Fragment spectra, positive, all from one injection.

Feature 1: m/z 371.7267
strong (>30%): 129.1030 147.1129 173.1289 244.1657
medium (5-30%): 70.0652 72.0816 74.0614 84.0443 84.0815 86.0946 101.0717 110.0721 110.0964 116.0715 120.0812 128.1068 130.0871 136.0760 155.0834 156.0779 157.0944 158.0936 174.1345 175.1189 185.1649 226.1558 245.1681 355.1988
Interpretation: By mass alone: 147.1129 C6H15N2O2+, 136.0760 C8H10NO+, 130.0871 C6H12NO2+, 129.1030 C6H13N2O+, 120.0812 C8H10N+, 116.0715 C5H10NO2+, 110.0964 C7H12N+, 101.0717 C4H9N2O+, 84.0815 C5H10N+, 84.0443 C4H6NO+, 72.0816 C4H10N+, 70.0652 C4H8N+. Often a marker: 84.0815 (lysine or pipecolate immonium), 84.0443 (glutamate or glutamine fragment), 70.0652 (proline immonium); isomers are possible. It comes off at 187 s.

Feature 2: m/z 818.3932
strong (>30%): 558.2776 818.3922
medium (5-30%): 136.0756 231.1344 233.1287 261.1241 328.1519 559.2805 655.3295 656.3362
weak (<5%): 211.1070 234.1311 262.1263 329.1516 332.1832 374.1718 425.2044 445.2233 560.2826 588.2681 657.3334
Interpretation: Tentative composition C38H56N7O13+. Estimated probability 0.64. It comes off at 194 s.
Annotated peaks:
m/z 818.3922 precursor
m/z 656.3362 C31H50N3O12+
m/z 655.3295 C29H47N6O11+
m/z 558.2776 C24H40N5O10+
m/z 425.2044 C19H29N4O7+
m/z 261.1241 C14H17N2O3+
m/z 233.1287 C13H17N2O2+
m/z 211.1070 C10H15N2O3+
m/z 136.0756 C8H10NO+

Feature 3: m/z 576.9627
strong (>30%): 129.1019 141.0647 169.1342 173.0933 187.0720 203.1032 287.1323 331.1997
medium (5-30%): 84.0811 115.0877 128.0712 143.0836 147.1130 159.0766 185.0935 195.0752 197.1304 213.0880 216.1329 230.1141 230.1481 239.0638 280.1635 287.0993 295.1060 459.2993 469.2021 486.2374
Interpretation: By mass alone: 169.1342 C9H17N2O+, 159.0766 C6H11N2O3+, 147.1130 C6H15N2O2+, 128.0712 C6H10NO2+, 84.0811 C5H10N+. Often a marker: 84.0811 (lysine or pipecolate immonium); isomers are possible. It comes off at 190 s.

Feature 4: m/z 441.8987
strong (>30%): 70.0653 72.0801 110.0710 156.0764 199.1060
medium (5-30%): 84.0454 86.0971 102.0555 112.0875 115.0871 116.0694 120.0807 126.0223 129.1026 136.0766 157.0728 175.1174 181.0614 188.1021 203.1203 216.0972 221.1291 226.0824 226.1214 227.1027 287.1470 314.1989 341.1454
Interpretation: By mass alone: 156.0764 C6H10N3O2+, 136.0766 C8H10NO+, 129.1026 C6H13N2O+, 120.0807 C8H10N+, 115.0871 C5H11N2O+, 110.0710 C5H8N3+, 102.0555 C4H8NO2+, 86.0971 C5H12N+, 72.0801 C4H10N+, 70.0653 C4H8N+. Often a marker: 120.0807 (phenylalanine immonium), 110.0710 (histidine immonium), 86.0971 (leucine or isoleucine immonium); isomers are possible. It comes off at 197 s.

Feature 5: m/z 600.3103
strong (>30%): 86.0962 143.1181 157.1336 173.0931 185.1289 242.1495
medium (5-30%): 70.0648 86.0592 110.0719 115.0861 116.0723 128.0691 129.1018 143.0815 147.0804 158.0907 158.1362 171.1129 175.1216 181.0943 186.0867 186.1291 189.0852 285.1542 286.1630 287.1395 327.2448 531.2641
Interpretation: By mass alone: 143.1181 C7H15N2O+, 143.0815 C6H11N2O2+, 115.0861 C5H11N2O+, 86.0962 C5H12N+, 70.0648 C4H8N+. Often a marker: 86.0962 (leucine or isoleucine immonium); isomers are possible. It comes off at 192 s.

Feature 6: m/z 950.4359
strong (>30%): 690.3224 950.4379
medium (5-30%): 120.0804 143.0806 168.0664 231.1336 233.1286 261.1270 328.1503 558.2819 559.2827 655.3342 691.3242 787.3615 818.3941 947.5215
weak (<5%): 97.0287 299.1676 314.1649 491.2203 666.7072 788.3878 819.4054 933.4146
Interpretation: Precursor loses C5H8O4 to 818.3941. By mass alone: 168.0664 C8H10NO3+, 120.0804 C8H10N+, 97.0287 C5H5O2+. Often a marker: 120.0804 (phenylalanine immonium); isomers are possible. It comes off at 194 s.

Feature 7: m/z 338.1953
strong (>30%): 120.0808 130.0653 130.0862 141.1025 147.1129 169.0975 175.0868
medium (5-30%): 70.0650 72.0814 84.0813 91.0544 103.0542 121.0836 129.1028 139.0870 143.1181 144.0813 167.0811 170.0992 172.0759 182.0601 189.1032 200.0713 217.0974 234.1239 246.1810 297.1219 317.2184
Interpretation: By mass alone: 147.1129 C6H15N2O2+, 144.0813 C10H10N+, 143.1181 C7H15N2O+, 141.1025 C7H13N2O+, 139.0870 C7H11N2O+, 130.0653 C9H8N+, 129.1028 C6H13N2O+, 120.0808 C8H10N+, 103.0542 C8H7+, 91.0544 C7H7+, 84.0813 C5H10N+, 72.0814 C4H10N+, 70.0650 C4H8N+. Often a marker: 130.0653 (indole methylene), 120.0808 (phenylalanine immonium), 91.0544 (benzyl or tropylium); isomers are possible. It comes off at 198 s.

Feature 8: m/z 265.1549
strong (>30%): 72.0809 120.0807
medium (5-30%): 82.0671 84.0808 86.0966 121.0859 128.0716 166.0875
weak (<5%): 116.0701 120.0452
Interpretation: Ion C14H21N2O3+, likely [M+H]+ of C14H20N2O3; structure open. Class: Carboxylic acids and derivatives. Estimated probability 0.96. It comes off at 195 s.
Chance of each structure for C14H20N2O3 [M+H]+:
Valylphenylalanine, CC(C)C(N)C(=O)NC(Cc1ccccc1)C(=O)O, p=10%
something else, p=90%
Annotated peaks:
m/z 128.0716 C6H10NO2+
m/z 120.0807 C8H10N+
m/z 120.0452 C7H6NO+
m/z 116.0701 C5H10NO2+
m/z 86.0966 C5H12N+
m/z 84.0808 C5H10N+
m/z 72.0809 C4H10N+

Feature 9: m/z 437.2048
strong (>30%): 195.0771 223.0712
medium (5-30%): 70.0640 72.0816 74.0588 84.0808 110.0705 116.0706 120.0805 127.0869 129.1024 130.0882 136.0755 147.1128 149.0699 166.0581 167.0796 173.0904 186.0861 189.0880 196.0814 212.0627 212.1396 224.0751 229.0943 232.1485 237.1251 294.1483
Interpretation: By mass alone: 147.1128 C6H15N2O2+, 129.1024 C6H13N2O+, 127.0869 C6H11N2O+, 120.0805 C8H10N+, 116.0706 C5H10NO2+, 84.0808 C5H10N+, 72.0816 C4H10N+. Often a marker: 120.0805 (phenylalanine immonium), 84.0808 (lysine or pipecolate immonium); isomers are possible. It comes off at 184 s.

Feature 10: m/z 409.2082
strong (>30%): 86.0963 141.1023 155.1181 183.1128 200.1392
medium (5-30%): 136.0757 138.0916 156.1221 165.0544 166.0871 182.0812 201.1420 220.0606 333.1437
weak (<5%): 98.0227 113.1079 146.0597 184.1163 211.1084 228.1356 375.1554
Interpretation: [M+H]+ of C19H28N4O6; a weak lead is Asn-Leu-Tyr, CC(C)CC(NC(=O)C(N)CC(N)=O)C(=O)NC(Cc1ccc(O)cc1)C(=O)O or something close to it. Estimated probability 0.52. It comes off at 198 s.
Chance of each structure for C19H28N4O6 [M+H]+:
Asn-Leu-Tyr, CC(C)CC(NC(=O)C(N)CC(N)=O)C(=O)NC(Cc1ccc(O)cc1)C(=O)O, p=42%
Asn-Ile-Tyr, CCC(C)C(NC(=O)C(N)CC(N)=O)C(=O)NC(Cc1ccc(O)cc1)C(=O)O, p=10%
something else, p=48%
Annotated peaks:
m/z 333.1437 C17H21N2O5+
m/z 220.0606 C11H10NO4+
m/z 211.1084 C10H15N2O3+
m/z 200.1392 C9H18N3O2+
m/z 183.1128 C9H15N2O2+
m/z 182.0812 C9H12NO3+
m/z 166.0871 C9H12NO2+
m/z 165.0544 C9H9O3+
m/z 155.1181 C8H15N2O+
m/z 146.0597 C9H8NO+
m/z 141.1023 C7H13N2O+
m/z 138.0916 C8H12NO+
m/z 136.0757 C8H10NO+
m/z 113.1079 C6H13N2+
m/z 86.0963 C5H12N+

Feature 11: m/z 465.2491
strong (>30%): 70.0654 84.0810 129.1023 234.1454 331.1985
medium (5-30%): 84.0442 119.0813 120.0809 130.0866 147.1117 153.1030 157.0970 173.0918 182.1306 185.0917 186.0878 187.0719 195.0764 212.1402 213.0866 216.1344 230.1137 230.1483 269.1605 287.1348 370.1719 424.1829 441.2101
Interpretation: By mass alone: 173.0918 C7H13N2O3+, 153.1030 C8H13N2O+, 130.0866 C6H12NO2+, 129.1023 C6H13N2O+, 120.0809 C8H10N+, 119.0813 C4H11N2O2+, 84.0810 C5H10N+, 84.0442 C4H6NO+, 70.0654 C4H8N+. Often a marker: 84.0810 (lysine or pipecolate immonium), 70.0654 (proline immonium); isomers are possible. It comes off at 186 s.

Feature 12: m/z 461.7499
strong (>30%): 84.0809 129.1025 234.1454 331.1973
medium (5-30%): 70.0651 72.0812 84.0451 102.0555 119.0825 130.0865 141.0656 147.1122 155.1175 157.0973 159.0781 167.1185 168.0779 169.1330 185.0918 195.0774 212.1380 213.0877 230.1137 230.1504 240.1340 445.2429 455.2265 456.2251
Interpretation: By mass alone: 167.1185 C9H15N2O+, 157.0973 C7H13N2O2+, 147.1122 C6H15N2O2+, 141.0656 C6H9N2O2+, 130.0865 C6H12NO2+, 129.1025 C6H13N2O+, 102.0555 C4H8NO2+, 84.0809 C5H10N+, 84.0451 C4H6NO+, 72.0812 C4H10N+, 70.0651 C4H8N+. Often a marker: 84.0809 (lysine or pipecolate immonium), 84.0451 (glutamate or glutamine fragment), 70.0651 (proline immonium); isomers are possible. It comes off at 184 s.

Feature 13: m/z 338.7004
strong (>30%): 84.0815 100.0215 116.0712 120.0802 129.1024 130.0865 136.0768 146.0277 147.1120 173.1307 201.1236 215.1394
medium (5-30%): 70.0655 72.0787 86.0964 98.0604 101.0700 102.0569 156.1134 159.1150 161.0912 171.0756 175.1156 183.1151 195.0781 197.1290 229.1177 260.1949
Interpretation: By mass alone: 130.0865 C6H12NO2+, 129.1024 C6H13N2O+, 120.0802 C8H10N+, 116.0712 C5H10NO2+, 98.0604 C5H8NO+, 86.0964 C5H12N+, 84.0815 C5H10N+, 70.0655 C4H8N+. Often a marker: 120.0802 (phenylalanine immonium), 86.0964 (leucine or isoleucine immonium), 84.0815 (lysine or pipecolate immonium); isomers are possible. It comes off at 186 s.

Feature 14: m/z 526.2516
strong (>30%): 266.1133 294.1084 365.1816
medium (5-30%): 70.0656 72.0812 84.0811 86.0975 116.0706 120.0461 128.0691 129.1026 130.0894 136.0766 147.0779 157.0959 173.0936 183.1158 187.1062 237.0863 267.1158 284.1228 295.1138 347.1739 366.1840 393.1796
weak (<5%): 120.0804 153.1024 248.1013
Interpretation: By mass alone: 136.0766 C8H10NO+, 129.1026 C6H13N2O+, 116.0706 C5H10NO2+, 84.0811 C5H10N+, 72.0812 C4H10N+, 70.0656 C4H8N+. It comes off at 196 s.

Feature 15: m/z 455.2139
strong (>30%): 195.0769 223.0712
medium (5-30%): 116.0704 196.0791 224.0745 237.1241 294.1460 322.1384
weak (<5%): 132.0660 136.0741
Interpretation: Tentative composition C20H31N4O8+. This ion alone may not settle the call. Estimated probability 0.59. It comes off at 182 s.
Annotated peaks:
m/z 322.1384 C15H20N3O5+
m/z 294.1460 C14H20N3O4+
m/z 237.1241 C12H17N2O3+
m/z 223.0712 C10H11N2O4+
m/z 195.0769 C9H11N2O3+
m/z 132.0660 C5H10NO3+
m/z 116.0704 C5H10NO2+

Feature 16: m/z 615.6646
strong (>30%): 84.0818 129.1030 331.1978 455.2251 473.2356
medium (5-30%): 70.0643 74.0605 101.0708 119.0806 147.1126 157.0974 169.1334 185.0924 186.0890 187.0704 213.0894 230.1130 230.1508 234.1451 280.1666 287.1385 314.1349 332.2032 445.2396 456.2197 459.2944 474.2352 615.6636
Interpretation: By mass alone: 157.0974 C7H13N2O2+, 147.1126 C6H15N2O2+, 129.1030 C6H13N2O+, 101.0708 C4H9N2O+, 74.0605 C3H8NO+. It comes off at 184 s.

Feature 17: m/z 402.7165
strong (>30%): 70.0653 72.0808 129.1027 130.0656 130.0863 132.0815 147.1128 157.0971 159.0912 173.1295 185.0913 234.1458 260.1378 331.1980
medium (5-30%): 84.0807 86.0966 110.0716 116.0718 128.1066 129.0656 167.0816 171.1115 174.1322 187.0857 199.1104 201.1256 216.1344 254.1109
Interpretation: By mass alone: 159.0912 C10H11N2+, 147.1128 C6H15N2O2+, 132.0815 C9H10N+, 130.0656 C9H8N+, 129.1027 C6H13N2O+, 129.0656 C5H9N2O2+, 86.0966 C5H12N+, 84.0807 C5H10N+, 72.0808 C4H10N+, 70.0653 C4H8N+. Often a marker: 159.0912 (tryptophan immonium), 130.0656 (indole methylene), 86.0966 (leucine or isoleucine immonium); isomers are possible. It comes off at 195 s.

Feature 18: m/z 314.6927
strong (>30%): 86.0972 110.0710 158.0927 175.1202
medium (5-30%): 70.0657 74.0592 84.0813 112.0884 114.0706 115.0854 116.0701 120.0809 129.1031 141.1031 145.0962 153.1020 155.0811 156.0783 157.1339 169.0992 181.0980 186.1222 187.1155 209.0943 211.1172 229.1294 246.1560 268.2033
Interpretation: By mass alone: 110.0710 C5H8N3+, 86.0972 C5H12N+, 84.0813 C5H10N+, 70.0657 C4H8N+. Often a marker: 110.0710 (histidine immonium), 86.0972 (leucine or isoleucine immonium), 84.0813 (lysine or pipecolate immonium); isomers are possible. It comes off at 179 s.

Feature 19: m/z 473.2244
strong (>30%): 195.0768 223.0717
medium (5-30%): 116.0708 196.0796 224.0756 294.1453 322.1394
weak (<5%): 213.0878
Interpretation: Tentative composition C20H33N4O9+. This ion alone may not settle the call. Estimated probability 0.72. It comes off at 180 s.
Annotated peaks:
m/z 322.1394 C15H20N3O5+
m/z 294.1453 C14H20N3O4+
m/z 223.0717 C10H11N2O4+
m/z 213.0878 C9H13N2O4+
m/z 195.0768 C9H11N2O3+
m/z 116.0708 C5H10NO2+

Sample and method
Organism or sample type: Acinonyx jubatus
Acquired on: maXis
Sample metadata: health: healthy; method: C18 positive ESI maXis; material: feces; treatment: original diet (Special Beef)
Project: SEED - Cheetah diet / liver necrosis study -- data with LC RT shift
